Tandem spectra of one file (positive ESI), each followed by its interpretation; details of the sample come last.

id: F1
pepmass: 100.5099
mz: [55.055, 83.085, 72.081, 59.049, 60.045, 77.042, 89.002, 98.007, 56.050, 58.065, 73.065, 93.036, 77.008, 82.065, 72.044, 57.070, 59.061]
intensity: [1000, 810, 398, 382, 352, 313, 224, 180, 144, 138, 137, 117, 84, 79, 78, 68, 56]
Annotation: No formula scored well. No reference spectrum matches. It comes off at 12.0 min.

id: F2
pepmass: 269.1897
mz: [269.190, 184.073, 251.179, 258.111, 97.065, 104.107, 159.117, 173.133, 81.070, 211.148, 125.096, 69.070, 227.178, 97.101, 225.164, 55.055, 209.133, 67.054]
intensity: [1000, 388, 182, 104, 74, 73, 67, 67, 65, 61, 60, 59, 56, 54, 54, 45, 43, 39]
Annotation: Mass differences fit H2O to 251.179, C2H2O to 227.178. Small ions: 173.133 C13H17+, 159.117 C12H15+, 125.096 C8H13O+, 104.107 C5H14NO+, 97.101 C7H13+, 97.065 C6H9O+, 81.070 C6H9+, 69.070 C5H9+, 67.054 C5H7+, 55.055 C4H7+. No formula scored well. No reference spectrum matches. It comes off at 12.0 min.

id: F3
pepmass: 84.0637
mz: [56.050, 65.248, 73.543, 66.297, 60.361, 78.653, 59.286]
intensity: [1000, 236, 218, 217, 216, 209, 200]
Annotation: Ion formula probably C4H7N2+. The selected precursor is its M+1 isotope peak. It comes off at 12.1 min.

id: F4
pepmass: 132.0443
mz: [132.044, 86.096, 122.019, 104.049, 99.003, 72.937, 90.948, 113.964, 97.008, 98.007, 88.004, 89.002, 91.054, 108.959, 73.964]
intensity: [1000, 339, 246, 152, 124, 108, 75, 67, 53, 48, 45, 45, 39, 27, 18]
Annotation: Ion formula probably C8H6NO+. May be an in-source fragment. It comes off at 12.1 min.

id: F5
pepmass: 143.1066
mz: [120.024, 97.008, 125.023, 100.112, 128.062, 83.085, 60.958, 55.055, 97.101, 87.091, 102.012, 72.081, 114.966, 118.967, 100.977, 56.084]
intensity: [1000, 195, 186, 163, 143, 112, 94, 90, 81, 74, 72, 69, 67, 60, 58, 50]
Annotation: C8H15O2+; most likely C8H14O2 as [M+H]+. No structure assigned. It comes off at 12.1 min.

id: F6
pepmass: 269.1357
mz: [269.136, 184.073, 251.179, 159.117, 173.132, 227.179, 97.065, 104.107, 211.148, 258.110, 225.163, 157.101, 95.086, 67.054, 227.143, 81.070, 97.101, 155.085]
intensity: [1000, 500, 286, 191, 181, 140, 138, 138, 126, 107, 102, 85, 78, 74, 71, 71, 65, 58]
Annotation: Small ions: 159.117 C12H15+, 157.101 C12H13+, 155.085 C12H11+, 104.107 C5H14NO+, 97.101 C7H13+, 97.065 C6H9O+, 95.086 C7H11+, 81.070 C6H9+, 67.054 C5H7+. No formula scored well. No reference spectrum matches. It comes off at 12.1 min.

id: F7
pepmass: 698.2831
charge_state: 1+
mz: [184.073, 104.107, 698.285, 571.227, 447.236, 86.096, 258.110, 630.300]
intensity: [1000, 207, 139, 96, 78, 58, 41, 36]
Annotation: Small ions: 104.107 C5H14NO+, 86.096 C5H12N+. No formula scored well. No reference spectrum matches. It comes off at 12.1 min.

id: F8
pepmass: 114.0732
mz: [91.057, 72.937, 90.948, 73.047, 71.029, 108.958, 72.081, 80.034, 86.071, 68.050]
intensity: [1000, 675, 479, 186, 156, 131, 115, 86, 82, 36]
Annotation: No formula scored well. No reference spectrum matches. It comes off at 12.1 min.

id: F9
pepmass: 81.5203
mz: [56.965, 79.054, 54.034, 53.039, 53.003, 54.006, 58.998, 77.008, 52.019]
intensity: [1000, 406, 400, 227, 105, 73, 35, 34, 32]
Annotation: No formula scored well. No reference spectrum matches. It comes off at 12.2 min.

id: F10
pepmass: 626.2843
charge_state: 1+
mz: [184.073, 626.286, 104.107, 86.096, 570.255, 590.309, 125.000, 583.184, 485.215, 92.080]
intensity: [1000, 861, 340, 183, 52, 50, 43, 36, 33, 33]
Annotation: Small ions: 104.107 C5H14NO+, 86.096 C5H12N+. No formula scored well. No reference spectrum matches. It comes off at 12.2 min.

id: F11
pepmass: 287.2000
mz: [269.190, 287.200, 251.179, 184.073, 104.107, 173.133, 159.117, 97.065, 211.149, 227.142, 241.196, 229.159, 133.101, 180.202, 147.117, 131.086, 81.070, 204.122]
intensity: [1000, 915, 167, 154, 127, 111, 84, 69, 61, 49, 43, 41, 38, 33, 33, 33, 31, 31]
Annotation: C19H27O2+; most likely C19H26O2 as [M+H]+. No structure assigned. It comes off at 12.2 min.
Candidates for C19H26O2 [M+H]+, with the chance of each: CC12CCC3C(CC=C4CC(O)CCC43C)C1=CCC2=O (0.15); CC12CCC3C(C=CC4=CCC(O)CC43C)C1CCC2=O (0.05); CC12CCC3C(CC=C4CCCC(=O)C43C)C1CCC2=O (0.05); something else (0.75)
Annotated peaks: 287.200 C19H27O2+ precursor; 269.190 C19H25O+; 251.179 C19H23+; 241.196 C18H25+; 229.159 C16H21O+; 211.149 C16H19+; 173.133 C13H17+; 159.117 C12H15+; 97.065 C6H9O+

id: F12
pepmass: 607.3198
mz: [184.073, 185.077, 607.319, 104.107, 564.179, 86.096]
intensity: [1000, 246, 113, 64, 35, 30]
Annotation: Small ions: 104.107 C5H14NO+. Tentative formulas, best first: C31H47N2O10+, score 0.09. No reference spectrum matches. It comes off at 12.2 min.

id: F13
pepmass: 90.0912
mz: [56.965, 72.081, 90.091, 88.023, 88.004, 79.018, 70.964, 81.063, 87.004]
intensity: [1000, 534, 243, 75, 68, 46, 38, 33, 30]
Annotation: Ion formula C4H12NO+; adduct and structure open. Some main peaks are unassigned, so the spectrum may be mixed. It comes off at 12.2 min.

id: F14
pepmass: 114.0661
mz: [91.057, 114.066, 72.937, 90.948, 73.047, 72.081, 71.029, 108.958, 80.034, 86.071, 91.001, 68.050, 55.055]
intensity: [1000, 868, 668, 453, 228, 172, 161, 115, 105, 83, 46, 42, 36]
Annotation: Ion formula probably C4H8N3O+. This spectrum alone may not be enough to confirm it. Some main peaks are unassigned, so the spectrum may be mixed. It comes off at 12.2 min.

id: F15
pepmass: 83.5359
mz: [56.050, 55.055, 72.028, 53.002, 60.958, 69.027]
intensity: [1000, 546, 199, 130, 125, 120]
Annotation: No formula scored well. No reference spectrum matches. It comes off at 12.3 min.

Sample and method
Source: Homo sapiens
Method: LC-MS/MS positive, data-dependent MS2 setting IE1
Material: serum (reference material SRM 971)
Title: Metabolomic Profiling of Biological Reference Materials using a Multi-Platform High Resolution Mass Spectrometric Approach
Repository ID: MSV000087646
